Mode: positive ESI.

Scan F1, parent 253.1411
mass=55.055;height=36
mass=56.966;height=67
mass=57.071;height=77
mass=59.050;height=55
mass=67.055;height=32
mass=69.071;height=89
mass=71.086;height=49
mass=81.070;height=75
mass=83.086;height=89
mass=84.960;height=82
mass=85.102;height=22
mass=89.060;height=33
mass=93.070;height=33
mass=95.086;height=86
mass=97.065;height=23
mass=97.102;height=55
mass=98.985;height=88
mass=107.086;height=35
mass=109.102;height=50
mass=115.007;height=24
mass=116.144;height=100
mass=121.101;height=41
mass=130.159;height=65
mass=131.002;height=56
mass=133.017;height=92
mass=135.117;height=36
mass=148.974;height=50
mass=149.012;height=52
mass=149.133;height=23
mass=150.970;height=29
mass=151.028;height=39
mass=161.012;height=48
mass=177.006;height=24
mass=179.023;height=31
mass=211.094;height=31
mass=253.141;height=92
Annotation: Small ions: 116.144 C7H18N+, 109.102 C8H13+, 97.102 C7H13+, 97.065 C6H9O+, 95.086 C7H11+, 89.060 C4H9O2+, 85.102 C6H13+, 83.086 C6H11+, 81.070 C6H9+, 71.086 C5H11+, 69.071 C5H9+, 67.055 C5H7+, 59.050 C3H7O+, 57.071 C4H9+, 55.055 C4H7+. Retention time: 58.7 min.

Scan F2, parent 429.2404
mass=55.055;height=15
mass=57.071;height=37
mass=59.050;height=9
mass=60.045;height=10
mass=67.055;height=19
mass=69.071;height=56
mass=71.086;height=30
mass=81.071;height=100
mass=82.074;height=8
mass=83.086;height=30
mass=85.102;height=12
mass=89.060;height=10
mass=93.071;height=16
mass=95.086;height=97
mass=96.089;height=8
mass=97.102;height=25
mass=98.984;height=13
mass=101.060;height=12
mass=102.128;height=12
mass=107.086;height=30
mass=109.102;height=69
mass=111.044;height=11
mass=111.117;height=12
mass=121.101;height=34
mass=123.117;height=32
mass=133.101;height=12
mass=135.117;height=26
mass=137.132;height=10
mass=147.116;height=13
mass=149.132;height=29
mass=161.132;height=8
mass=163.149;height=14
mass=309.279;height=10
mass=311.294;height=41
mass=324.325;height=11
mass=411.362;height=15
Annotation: Small ions: 163.149 C12H19+, 135.117 C10H15+, 133.101 C10H13+, 123.117 C9H15+, 121.101 C9H13+, 111.117 C8H15+, 111.044 C6H7O2+, 109.102 C8H13+, 107.086 C8H11+, 102.128 C6H16N+, 101.060 C5H9O2+, 97.102 C7H13+, 95.086 C7H11+, 93.071 C7H9+, 89.060 C4H9O2+, 85.102 C6H13+, 83.086 C6H11+, 81.071 C6H9+, 71.086 C5H11+, 69.071 C5H9+, 67.055 C5H7+, 60.045 C2H6NO+, 59.050 C3H7O+, 57.071 C4H9+. Retention time: 58.6 min.

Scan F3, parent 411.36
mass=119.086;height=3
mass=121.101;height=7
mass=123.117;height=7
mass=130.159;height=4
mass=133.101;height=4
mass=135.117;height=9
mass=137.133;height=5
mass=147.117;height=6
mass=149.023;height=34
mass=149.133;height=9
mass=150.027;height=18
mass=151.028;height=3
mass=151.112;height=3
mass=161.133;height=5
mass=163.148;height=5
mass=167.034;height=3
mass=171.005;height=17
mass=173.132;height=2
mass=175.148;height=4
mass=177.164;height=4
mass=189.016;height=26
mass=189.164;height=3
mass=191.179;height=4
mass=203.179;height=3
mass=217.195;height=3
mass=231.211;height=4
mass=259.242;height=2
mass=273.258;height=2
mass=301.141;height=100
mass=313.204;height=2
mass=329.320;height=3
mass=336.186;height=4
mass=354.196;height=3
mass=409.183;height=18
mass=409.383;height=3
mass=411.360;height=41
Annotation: Small ions: 149.133 C11H17+, 147.117 C11H15+, 135.117 C10H15+, 123.117 C9H15+, 121.101 C9H13+. Retention time: 58.7 min.

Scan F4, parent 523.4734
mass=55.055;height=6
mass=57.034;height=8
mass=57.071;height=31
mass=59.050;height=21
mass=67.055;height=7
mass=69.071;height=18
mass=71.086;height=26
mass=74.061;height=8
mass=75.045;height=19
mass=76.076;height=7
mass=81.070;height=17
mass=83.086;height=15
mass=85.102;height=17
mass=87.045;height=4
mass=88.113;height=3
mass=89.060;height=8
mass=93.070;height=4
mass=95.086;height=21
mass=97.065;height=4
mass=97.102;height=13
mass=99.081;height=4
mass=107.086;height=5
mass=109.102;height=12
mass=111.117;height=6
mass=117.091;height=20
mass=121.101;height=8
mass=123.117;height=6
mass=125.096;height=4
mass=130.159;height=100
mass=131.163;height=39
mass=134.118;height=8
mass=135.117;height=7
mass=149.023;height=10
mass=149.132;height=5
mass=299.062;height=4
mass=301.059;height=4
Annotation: Small ions: 134.118 C6H16NO2+, 130.159 C8H20N+, 123.117 C9H15+, 121.101 C9H13+, 117.091 C6H13O2+, 111.117 C8H15+, 109.102 C8H13+, 107.086 C8H11+, 97.102 C7H13+, 95.086 C7H11+, 89.060 C4H9O2+, 85.102 C6H13+, 83.086 C6H11+, 81.070 C6H9+, 76.076 C3H10NO+, 75.045 C3H7O2+, 74.061 C3H8NO+, 71.086 C5H11+, 69.071 C5H9+, 67.055 C5H7+, 59.050 C3H7O+, 57.071 C4H9+, 57.034 C3H5O+, 55.055 C4H7+. Retention time: 58.6 min.

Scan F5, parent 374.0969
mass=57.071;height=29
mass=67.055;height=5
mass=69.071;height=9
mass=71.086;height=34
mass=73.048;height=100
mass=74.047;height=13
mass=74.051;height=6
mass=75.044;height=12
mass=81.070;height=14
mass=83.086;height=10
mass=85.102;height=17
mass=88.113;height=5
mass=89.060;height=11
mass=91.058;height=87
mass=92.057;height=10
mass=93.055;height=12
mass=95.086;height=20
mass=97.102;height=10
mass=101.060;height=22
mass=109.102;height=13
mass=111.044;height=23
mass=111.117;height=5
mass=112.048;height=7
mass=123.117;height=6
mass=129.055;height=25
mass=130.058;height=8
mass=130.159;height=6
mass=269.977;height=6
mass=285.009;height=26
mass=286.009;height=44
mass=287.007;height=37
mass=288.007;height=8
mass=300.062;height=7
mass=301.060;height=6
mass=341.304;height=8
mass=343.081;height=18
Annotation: Small ions: 130.159 C8H20N+, 129.055 C6H9O3+, 123.117 C9H15+, 111.117 C8H15+, 111.044 C6H7O2+, 109.102 C8H13+, 101.060 C5H9O2+, 97.102 C7H13+, 95.086 C7H11+, 93.055 C3H9O3+, 89.060 C4H9O2+, 88.113 C5H14N+, 85.102 C6H13+, 83.086 C6H11+, 81.070 C6H9+, 75.044 C3H7O2+, 71.086 C5H11+, 69.071 C5H9+, 67.055 C5H7+, 57.071 C4H9+. Retention time: 58.6 min.

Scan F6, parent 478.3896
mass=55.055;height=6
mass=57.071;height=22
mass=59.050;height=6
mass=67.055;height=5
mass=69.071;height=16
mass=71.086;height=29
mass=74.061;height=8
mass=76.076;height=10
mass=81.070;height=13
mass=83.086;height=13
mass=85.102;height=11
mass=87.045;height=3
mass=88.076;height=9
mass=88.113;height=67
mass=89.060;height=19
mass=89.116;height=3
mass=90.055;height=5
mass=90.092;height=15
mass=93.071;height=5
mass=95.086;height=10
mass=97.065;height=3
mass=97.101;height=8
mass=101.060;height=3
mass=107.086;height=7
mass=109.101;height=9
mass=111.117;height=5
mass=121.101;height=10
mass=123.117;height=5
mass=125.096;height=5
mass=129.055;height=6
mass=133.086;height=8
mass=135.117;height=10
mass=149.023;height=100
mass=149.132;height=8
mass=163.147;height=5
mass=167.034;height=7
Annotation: Small ions: 149.132 C11H17+, 123.117 C9H15+, 121.101 C9H13+, 109.101 C8H13+, 107.086 C8H11+, 97.101 C7H13+, 95.086 C7H11+, 93.071 C7H9+, 90.092 C4H12NO+, 90.055 C3H8NO2+, 89.060 C4H9O2+, 88.113 C5H14N+, 88.076 C4H10NO+, 85.102 C6H13+, 83.086 C6H11+, 81.070 C6H9+, 76.076 C3H10NO+, 74.061 C3H8NO+, 71.086 C5H11+, 69.071 C5H9+, 59.050 C3H7O+, 55.055 C4H7+. Retention time: 58.6 min.

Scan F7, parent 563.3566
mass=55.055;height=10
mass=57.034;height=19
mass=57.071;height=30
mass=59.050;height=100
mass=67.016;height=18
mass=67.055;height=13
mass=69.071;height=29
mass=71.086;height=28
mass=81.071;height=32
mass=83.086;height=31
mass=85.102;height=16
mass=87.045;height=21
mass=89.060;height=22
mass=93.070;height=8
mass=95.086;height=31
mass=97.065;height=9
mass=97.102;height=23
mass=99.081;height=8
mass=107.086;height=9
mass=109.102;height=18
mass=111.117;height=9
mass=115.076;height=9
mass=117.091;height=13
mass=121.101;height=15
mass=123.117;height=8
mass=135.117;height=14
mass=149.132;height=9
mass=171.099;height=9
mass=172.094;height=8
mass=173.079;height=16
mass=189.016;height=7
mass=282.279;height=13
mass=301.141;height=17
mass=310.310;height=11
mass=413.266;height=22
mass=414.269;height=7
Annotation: Small ions: 149.132 C11H17+, 135.117 C10H15+, 123.117 C9H15+, 121.101 C9H13+, 117.091 C6H13O2+, 115.076 C6H11O2+, 111.117 C8H15+, 109.102 C8H13+, 107.086 C8H11+, 99.081 C6H11O+, 97.102 C7H13+, 97.065 C6H9O+, 95.086 C7H11+, 93.070 C7H9+, 89.060 C4H9O2+, 87.045 C4H7O2+, 85.102 C6H13+, 83.086 C6H11+, 81.071 C6H9+, 71.086 C5H11+, 69.071 C5H9+, 67.055 C5H7+, 59.050 C3H7O+, 57.034 C3H5O+, 55.055 C4H7+. Retention time: 58.5 min.

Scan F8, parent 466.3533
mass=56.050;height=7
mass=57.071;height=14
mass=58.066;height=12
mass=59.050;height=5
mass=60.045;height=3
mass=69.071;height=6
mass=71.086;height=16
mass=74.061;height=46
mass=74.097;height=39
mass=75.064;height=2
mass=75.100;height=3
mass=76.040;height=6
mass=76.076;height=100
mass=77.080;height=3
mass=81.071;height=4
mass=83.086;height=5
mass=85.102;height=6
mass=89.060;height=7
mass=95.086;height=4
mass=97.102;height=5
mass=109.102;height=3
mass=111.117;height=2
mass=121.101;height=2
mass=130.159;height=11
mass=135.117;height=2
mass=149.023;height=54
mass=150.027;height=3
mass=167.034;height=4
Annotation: Small ions: 130.159 C8H20N+, 89.060 C4H9O2+, 85.102 C6H13+, 76.076 C3H10NO+, 76.040 C2H6NO2+, 74.097 C4H12N+, 74.061 C3H8NO+, 71.086 C5H11+, 69.071 C5H9+, 59.050 C3H7O+, 58.066 C3H8N+, 57.071 C4H9+. Retention time: 58.6 min.

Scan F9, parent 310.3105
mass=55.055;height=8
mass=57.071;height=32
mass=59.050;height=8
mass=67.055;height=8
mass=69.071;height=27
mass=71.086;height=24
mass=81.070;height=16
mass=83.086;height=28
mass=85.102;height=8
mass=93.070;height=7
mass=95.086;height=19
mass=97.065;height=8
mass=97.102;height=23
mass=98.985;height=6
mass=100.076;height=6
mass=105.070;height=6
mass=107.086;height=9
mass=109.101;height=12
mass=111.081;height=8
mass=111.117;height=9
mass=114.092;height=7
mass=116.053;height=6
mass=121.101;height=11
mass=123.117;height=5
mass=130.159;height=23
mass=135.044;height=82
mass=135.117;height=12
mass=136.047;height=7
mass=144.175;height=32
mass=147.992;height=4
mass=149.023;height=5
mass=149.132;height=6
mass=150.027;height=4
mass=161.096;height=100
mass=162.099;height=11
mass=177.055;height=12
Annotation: Small ions: 130.159 C8H20N+, 114.092 C6H12NO+, 111.117 C8H15+, 111.081 C7H11O+, 109.101 C8H13+, 107.086 C8H11+, 105.070 C8H9+, 100.076 C5H10NO+, 97.102 C7H13+, 97.065 C6H9O+, 95.086 C7H11+, 93.070 C7H9+, 85.102 C6H13+, 83.086 C6H11+, 81.070 C6H9+, 71.086 C5H11+, 69.071 C5H9+, 67.055 C5H7+, 59.050 C3H7O+, 57.071 C4H9+, 55.055 C4H7+. Retention time: 58.5 min.

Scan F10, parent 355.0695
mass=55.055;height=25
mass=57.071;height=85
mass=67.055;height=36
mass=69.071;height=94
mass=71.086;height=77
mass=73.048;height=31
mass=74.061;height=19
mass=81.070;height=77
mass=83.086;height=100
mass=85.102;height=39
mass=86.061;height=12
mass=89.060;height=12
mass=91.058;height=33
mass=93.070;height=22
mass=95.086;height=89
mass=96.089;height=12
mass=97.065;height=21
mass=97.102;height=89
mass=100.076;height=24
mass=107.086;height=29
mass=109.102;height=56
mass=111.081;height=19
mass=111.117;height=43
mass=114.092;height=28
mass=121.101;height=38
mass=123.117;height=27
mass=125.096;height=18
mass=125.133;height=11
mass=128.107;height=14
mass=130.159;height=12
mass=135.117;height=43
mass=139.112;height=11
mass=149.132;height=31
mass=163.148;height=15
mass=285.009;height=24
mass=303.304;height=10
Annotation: Small ions: 135.117 C10H15+, 130.159 C8H20N+, 128.107 C7H14NO+, 125.133 C9H17+, 125.096 C8H13O+, 123.117 C9H15+, 121.101 C9H13+, 114.092 C6H12NO+, 111.117 C8H15+, 111.081 C7H11O+, 109.102 C8H13+, 107.086 C8H11+, 100.076 C5H10NO+, 97.102 C7H13+, 97.065 C6H9O+, 95.086 C7H11+, 93.070 C7H9+, 89.060 C4H9O2+, 86.061 C4H8NO+, 85.102 C6H13+, 83.086 C6H11+, 81.070 C6H9+, 74.061 C3H8NO+, 71.086 C5H11+, 69.071 C5H9+, 67.055 C5H7+, 57.071 C4H9+, 55.055 C4H7+. Retention time: 58.5 min.

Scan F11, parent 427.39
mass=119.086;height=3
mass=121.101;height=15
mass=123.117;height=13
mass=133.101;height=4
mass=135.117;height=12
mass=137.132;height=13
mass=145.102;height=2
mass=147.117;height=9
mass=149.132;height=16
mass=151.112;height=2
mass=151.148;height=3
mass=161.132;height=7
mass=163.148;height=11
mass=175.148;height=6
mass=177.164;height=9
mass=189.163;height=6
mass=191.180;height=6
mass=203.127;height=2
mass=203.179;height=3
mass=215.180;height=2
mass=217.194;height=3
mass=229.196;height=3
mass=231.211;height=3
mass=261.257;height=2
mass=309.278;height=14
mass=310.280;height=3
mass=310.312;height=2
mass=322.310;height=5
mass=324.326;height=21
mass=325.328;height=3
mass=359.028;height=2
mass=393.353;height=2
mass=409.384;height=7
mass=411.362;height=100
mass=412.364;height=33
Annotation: Small ions: 163.148 C12H19+, 147.117 C11H15+, 135.117 C10H15+, 123.117 C9H15+, 121.101 C9H13+. Retention time: 58.5 min.

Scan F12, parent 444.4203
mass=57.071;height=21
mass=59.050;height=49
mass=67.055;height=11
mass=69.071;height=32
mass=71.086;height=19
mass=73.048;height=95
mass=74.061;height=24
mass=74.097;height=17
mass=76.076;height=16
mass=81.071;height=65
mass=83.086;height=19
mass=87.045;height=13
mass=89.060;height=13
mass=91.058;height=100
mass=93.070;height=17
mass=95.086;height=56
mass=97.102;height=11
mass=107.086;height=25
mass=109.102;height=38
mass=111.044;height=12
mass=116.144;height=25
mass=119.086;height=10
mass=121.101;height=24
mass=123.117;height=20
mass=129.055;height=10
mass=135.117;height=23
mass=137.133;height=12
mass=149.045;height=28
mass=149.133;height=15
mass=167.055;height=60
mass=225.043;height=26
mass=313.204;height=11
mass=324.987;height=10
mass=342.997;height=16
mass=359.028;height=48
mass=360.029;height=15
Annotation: Small ions: 149.133 C11H17+, 137.133 C10H17+, 135.117 C10H15+, 129.055 C6H9O3+, 123.117 C9H15+, 121.101 C9H13+, 119.086 C9H11+, 116.144 C7H18N+, 111.044 C6H7O2+, 109.102 C8H13+, 107.086 C8H11+, 97.102 C7H13+, 95.086 C7H11+, 93.070 C7H9+, 89.060 C4H9O2+, 87.045 C4H7O2+, 83.086 C6H11+, 81.071 C6H9+, 76.076 C3H10NO+, 74.097 C4H12N+, 74.061 C3H8NO+, 71.086 C5H11+, 69.071 C5H9+, 67.055 C5H7+, 59.050 C3H7O+. Retention time: 58.5 min.

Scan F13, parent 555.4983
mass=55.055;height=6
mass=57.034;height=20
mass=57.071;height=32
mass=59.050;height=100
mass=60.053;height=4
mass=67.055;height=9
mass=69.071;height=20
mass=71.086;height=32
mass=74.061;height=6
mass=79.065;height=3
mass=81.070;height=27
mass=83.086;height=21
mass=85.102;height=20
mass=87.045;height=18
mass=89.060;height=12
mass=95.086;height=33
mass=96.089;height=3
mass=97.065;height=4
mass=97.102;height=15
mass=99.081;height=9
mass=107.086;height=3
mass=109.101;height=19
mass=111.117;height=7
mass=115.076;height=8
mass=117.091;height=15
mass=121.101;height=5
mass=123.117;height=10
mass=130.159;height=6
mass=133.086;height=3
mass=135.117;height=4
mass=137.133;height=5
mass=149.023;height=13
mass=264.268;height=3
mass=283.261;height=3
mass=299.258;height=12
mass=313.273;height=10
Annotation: Small ions: 130.159 C8H20N+, 123.117 C9H15+, 117.091 C6H13O2+, 115.076 C6H11O2+, 111.117 C8H15+, 109.101 C8H13+, 99.081 C6H11O+, 97.102 C7H13+, 95.086 C7H11+, 89.060 C4H9O2+, 87.045 C4H7O2+, 85.102 C6H13+, 83.086 C6H11+, 81.070 C6H9+, 74.061 C3H8NO+, 71.086 C5H11+, 69.071 C5H9+, 67.055 C5H7+, 59.050 C3H7O+, 57.071 C4H9+, 57.034 C3H5O+. Retention time: 58.6 min.

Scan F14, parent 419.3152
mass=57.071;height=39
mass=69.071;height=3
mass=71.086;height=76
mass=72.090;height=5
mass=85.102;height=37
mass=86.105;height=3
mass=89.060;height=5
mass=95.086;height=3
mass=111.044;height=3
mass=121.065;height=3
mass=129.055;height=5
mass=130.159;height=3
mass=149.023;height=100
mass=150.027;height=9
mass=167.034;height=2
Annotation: Small ions: 85.102 C6H13+, 71.086 C5H11+, 57.071 C4H9+. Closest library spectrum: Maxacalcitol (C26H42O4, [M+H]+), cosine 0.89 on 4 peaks; too weak to name it. Retention time: 58.6 min.

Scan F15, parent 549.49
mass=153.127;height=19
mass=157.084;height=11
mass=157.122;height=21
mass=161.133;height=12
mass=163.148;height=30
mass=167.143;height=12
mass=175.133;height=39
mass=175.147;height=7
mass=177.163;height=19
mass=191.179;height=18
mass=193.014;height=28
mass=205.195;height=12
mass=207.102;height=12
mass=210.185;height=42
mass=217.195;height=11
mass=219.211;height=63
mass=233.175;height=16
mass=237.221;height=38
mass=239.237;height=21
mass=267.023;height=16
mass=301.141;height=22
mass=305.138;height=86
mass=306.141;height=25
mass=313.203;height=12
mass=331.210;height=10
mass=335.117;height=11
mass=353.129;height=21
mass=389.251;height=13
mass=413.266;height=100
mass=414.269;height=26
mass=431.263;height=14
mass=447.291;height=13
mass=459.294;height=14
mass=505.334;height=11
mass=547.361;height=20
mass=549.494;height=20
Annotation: Small ions: 167.143 C11H19O+, 163.148 C12H19+, 161.133 C12H17+. Retention time: 58.6 min.

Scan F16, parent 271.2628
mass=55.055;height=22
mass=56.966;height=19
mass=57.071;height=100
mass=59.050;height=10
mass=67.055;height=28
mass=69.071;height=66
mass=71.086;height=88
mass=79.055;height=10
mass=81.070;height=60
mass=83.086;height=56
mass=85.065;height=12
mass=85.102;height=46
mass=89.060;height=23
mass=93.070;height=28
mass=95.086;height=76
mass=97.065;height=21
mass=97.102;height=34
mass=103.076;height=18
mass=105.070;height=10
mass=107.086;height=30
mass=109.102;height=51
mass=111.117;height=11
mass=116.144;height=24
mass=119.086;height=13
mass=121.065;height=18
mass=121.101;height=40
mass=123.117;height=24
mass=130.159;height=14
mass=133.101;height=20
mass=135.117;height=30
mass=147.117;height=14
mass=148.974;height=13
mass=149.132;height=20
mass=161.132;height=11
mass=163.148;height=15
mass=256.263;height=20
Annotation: Small ions: 111.117 C8H15+, 103.076 C5H11O2+, 97.102 C7H13+, 89.060 C4H9O2+, 85.102 C6H13+, 85.065 C5H9O+, 83.086 C6H11+, 71.086 C5H11+, 69.071 C5H9+, 67.055 C5H7+, 59.050 C3H7O+, 57.071 C4H9+, 55.055 C4H7+. Retention time: 58.6 min.

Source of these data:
Source: Theonella swinhoei
Mass spectrometer: Q Exactive
Preparation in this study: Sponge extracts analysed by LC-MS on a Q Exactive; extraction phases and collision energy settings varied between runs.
Project: Theonella swinhoei (white chemotype)
